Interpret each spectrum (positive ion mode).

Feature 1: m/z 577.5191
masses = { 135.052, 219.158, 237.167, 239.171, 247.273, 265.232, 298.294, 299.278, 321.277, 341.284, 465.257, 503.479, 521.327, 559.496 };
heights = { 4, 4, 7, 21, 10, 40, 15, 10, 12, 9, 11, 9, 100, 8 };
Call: Best ion formula, uncertain: C37H69O4+. A better scan would help confirm this. Much of the strong signal is not assigned to this ion. Retention time: 2073 s.

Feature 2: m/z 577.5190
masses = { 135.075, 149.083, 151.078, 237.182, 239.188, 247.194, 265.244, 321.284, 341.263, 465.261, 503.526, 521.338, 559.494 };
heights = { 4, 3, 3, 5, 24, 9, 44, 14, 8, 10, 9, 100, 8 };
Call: Composition C37H69O4+; not identified further. A better scan would help confirm this. Much of the strong signal is not assigned to this ion. Retention time: 2010 s.

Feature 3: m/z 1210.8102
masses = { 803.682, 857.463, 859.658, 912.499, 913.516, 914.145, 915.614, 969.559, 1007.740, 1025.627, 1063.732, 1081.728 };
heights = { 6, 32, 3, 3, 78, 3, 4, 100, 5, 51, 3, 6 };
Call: Ion C61H109N11NaO12+, likely [M+Na]+ of C61H109N11O12; structure open. A better scan would help confirm this. Retention time: 2074 s.
Annotated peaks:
- 913.516: C44H72N7NaO12+•
- 969.559: C47H78N8NaO12+
- 1025.627: C51H86N8NaO12+
Chance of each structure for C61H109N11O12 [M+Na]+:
- Cyclosporin B, CC=CCC(C)C(O)C1C(=O)NC(C)C(=O)N(C)CC(=O)N(C)C(CC(C)C)C(=O)NC(C(C)C)C(=O)N(C)C(CC(C)C)C(=O)NC(C)C(=O)NC(C)C(=O)N(C)C(CC(C)C)C(=O)N(C)C(CC(C)C)C(=O)N(C)C(C(C)C)C(=O)N1C, p=0.09
- Cyclosporin E, CC=CCC(C)C(O)C1C(=O)NC(CC)C(=O)N(C)CC(=O)N(C)C(CC(C)C)C(=O)NC(C(C)C)C(=O)N(C)C(CC(C)C)C(=O)NC(C)C(=O)NC(C)C(=O)N(C)C(CC(C)C)C(=O)N(C)C(CC(C)C)C(=O)NC(C(C)C)C(=O)N1C, p=0.06
- cyclosporin A metabolite M21, CC=CCC(C)C(O)C1C(=O)NC(CC)C(=O)N(C)CC(=O)NC(CC(C)C)C(=O)NC(C(C)C)C(=O)N(C)C(CC(C)C)C(=O)NC(C)C(=O)NC(C)C(=O)N(C)C(CC(C)C)C(=O)N(C)C(CC(C)C)C(=O)N(C)C(C(C)C)C(=O)N1C, p=0.04
- something else, p=0.81

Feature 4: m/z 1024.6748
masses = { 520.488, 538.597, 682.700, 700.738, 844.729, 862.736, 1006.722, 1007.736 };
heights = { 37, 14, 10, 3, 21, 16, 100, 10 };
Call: Best ion formula, uncertain: C52H98NO18+. A better scan would help confirm this. Much of the strong signal is not assigned to this ion. Retention time: 2107 s.

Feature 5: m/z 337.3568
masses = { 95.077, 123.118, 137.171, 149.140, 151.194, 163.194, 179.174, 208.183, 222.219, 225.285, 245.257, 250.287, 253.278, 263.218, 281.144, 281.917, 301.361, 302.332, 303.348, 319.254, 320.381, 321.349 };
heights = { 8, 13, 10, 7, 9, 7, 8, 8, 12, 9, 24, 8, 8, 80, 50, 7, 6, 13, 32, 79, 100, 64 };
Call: Best ion formula, uncertain: C22H45N2+. A better scan would help confirm this. Much of the strong signal is not assigned to this ion. Retention time: 2042 s.

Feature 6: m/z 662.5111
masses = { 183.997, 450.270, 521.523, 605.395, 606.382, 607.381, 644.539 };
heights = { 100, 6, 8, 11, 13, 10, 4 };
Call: Best ion formula, uncertain: C36H73NO7P+. A better scan would help confirm this. Much of the strong signal is not assigned to this ion. Retention time: 2088 s.

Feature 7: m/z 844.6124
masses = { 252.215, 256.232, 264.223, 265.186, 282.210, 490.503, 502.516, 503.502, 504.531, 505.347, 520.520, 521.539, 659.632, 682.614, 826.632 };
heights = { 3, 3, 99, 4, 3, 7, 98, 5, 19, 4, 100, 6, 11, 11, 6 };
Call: Composition C46H86NO12+; not identified further. A better scan would help confirm this. Retention time: 2016 s.

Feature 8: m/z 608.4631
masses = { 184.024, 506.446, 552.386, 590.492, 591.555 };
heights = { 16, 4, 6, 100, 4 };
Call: Composition C32H67NO7P+; not identified further. A better scan would help confirm this. Much of the strong signal is not assigned to this ion. Retention time: 1999 s.

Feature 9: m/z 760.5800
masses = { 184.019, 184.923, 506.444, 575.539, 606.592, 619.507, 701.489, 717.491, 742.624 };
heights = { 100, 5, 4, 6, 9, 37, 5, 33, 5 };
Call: Best ion formula, uncertain: C42H83NO8P+. A better scan would help confirm this. Much of the strong signal is not assigned to this ion. Retention time: 2097 s.

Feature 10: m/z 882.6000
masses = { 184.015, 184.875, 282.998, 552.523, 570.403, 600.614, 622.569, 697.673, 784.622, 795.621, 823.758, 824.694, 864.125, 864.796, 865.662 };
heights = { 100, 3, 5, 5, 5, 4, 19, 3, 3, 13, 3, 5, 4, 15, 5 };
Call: Ion C52H85NO8P+, likely [M+H]+ of C52H84NO8P; structure open. Likely class: Glycerophospholipids. Retention time: 2081 s.
Annotated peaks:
- 184.015: C7H7NO3P+

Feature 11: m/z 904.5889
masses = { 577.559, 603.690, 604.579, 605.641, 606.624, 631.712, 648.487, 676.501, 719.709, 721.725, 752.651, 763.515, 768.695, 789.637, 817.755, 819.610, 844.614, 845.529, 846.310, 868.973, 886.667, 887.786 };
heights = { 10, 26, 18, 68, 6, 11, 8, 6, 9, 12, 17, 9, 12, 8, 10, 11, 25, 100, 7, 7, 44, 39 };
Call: Best ion formula, uncertain: C47H87NO13P+. Much of the strong signal is not assigned to this ion. Retention time: 2023 s.

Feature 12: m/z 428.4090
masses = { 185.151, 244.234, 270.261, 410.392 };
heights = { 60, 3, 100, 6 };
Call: Best ion formula, uncertain: C26H54NO3+. A better scan would help confirm this. Much of the strong signal is not assigned to this ion. Retention time: 2022 s.

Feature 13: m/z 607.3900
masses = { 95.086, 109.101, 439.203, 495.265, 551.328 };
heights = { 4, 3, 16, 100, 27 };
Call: Ion C38H56O4P+, likely [M+H]+ of C38H55O4P; structure open. Retention time: 2102 s.
Annotated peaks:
- 95.086: C7H11+
- 439.203: C26H32O4P+
- 495.265: C30H40O4P+
- 551.328: C34H48O4P+ loss of C4H8
Chance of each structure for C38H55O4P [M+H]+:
- CC(C)(C)c1ccc(OP(=O)(Oc2ccc(C(C)(C)C)cc2C(C)(C)C)Oc2ccc(C(C)(C)C)cc2C(C)(C)C)cc1 (in silico), p=0.16
- (2-tert-butylphenyl) bis(2,4-ditert-butylphenyl) phosphate, CC(C)(C)c1ccc(OP(=O)(Oc2ccccc2C(C)(C)C)Oc2ccc(C(C)(C)C)cc2C(C)(C)C)c(C(C)(C)C)c1, p=0.04
- something else, p=0.80

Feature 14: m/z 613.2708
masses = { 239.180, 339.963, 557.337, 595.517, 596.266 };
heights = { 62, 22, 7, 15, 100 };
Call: Formula candidates: C26H45O16+ (score 0.17, explains 54%). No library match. Retention time: 2009 s.

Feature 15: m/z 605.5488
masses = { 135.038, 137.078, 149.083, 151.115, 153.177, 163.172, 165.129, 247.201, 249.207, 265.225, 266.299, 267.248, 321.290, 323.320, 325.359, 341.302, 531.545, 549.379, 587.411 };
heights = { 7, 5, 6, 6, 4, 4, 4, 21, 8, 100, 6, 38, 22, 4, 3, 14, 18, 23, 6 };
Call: Composition C39H73O4+; not identified further. A better scan would help confirm this. Much of the strong signal is not assigned to this ion. Retention time: 2059 s.

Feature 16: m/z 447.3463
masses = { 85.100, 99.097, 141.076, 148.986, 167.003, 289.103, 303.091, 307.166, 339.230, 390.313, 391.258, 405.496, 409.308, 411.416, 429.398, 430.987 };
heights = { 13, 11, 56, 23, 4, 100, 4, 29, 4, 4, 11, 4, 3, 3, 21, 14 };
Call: Best ion formula, uncertain: C28H47O4+. Much of the strong signal is not assigned to this ion. Retention time: 2003 s.

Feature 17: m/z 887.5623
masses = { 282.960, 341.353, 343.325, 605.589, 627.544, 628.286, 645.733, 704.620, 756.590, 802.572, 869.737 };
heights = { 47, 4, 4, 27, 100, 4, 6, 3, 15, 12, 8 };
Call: Best ion formula, uncertain: C47H84O13P+. A better scan would help confirm this. Retention time: 2062 s.

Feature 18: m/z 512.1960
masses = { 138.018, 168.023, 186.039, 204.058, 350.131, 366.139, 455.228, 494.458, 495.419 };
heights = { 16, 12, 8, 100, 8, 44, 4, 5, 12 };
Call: Tentatively globo-H, CC(=O)NC1C(O)OC(CO)C(O)C1OC1OC(CO)C(O)C(O)C1OC1OC(C)C(O)C(O)C1O or a related isomer (C20H35NO15, [M+H-H2O]+). Likely class: Organooxygen compounds. A better scan would help confirm this. Retention time: 2015 s.
Annotated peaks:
- 138.018: C6H4NO3+
- 186.039: C7H8NO5+
- 204.058: C15H8O+•
- 366.139: C14H24NO10+
Chance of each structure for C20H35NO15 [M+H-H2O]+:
- globo-H, CC(=O)NC1C(O)OC(CO)C(O)C1OC1OC(CO)C(O)C(O)C1OC1OC(C)C(O)C(O)C1O, p=0.28
- Glycan Le-X Trisaccharide, CC(=O)NC1C(O)OC(CO)C(OC2OC(CO)C(O)C(O)C2O)C1OC1OC(C)C(O)C(O)C1O, p=0.07
- Glycan Le-A Trisaccharide, CC(=O)NC1C(O)OC(CO)C(OC2OC(C)C(O)C(O)C2O)C1OC1OC(CO)C(O)C(O)C1O, p=0.05
- something else, p=0.60

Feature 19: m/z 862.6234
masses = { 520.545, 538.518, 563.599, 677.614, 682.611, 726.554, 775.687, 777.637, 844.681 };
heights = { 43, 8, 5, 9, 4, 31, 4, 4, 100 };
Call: Best ion formula, uncertain: C46H88NO13+. A better scan would help confirm this. Much of the strong signal is not assigned to this ion. Retention time: 2004 s.

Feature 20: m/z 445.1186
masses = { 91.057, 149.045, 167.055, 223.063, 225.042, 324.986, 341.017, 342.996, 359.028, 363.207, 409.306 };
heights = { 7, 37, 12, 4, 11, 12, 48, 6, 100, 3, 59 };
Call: Reads as siloxane background ion. Retention time: 2118 s.

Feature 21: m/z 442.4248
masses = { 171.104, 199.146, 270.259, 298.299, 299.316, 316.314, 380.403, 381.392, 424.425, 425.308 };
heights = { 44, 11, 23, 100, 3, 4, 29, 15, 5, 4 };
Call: Composition C27H56NO3+; not identified further. A better scan would help confirm this. Much of the strong signal is not assigned to this ion. Retention time: 2090 s.

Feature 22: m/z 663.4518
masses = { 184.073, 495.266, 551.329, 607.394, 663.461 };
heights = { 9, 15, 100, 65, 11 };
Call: [M+H]+ of C42H63O4P; probably Tris(2,4-di-tert-butylphenyl)phosphate, CC(C)(C)c1ccc(OP(=O)(Oc2ccc(C(C)(C)C)cc2C(C)(C)C)Oc2ccc(C(C)(C)C)cc2C(C)(C)C)c(C(C)(C)C)c1 or a near isomer. Likely class: Organic phosphoric acids and derivatives. Retention time: 2044 s.
Annotated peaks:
- 495.266: C30H40O4P+
- 551.329: C34H48O4P+
- 663.461: precursor
Chance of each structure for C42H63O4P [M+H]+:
- Tris(2,4-di-tert-butylphenyl)phosphate, CC(C)(C)c1ccc(OP(=O)(Oc2ccc(C(C)(C)C)cc2C(C)(C)C)Oc2ccc(C(C)(C)C)cc2C(C)(C)C)c(C(C)(C)C)c1, p=0.38
- something else, p=0.62

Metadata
Species: Homo sapiens
Acquired on: LTQ Orbitrap Velos
Preparation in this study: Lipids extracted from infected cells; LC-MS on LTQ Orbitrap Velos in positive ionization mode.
Time: 12 h post-infection
Dose: MOI 5
Strain: 2B4
Treatment: mock infection
Material: cells
Method: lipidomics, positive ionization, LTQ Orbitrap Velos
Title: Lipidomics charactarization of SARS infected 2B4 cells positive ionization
